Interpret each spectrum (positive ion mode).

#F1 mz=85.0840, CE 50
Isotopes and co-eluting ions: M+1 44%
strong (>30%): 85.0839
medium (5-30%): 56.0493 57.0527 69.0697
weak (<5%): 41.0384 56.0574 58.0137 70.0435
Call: Composition C5H10N+; not identified further. What was isolated is the M+1 isotope of that ion. Retention 13.4 min.

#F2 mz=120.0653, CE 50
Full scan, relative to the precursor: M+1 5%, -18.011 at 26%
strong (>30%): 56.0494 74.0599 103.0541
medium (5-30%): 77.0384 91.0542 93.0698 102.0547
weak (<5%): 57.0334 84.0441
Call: Composition C4H10NO3+; not identified further. Retention 13.4 min.

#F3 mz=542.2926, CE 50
strong (>30%): 70.0650 [C4H8N+] 84.0809 [C5H10N+] 86.0601 [C4H8NO+] 414.2333 [C18H32N5O6+]
medium (5-30%): 244.1637 277.9412 506.6711 542.2977 [precursor]
Call: Ion C23H40N7O8+, likely [M+H]+ of C23H39N7O8; structure open. Estimated probability 0.72. Retention 13.4 min.

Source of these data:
MS platform: Thermo Orbitrap Exploris 240
Sample: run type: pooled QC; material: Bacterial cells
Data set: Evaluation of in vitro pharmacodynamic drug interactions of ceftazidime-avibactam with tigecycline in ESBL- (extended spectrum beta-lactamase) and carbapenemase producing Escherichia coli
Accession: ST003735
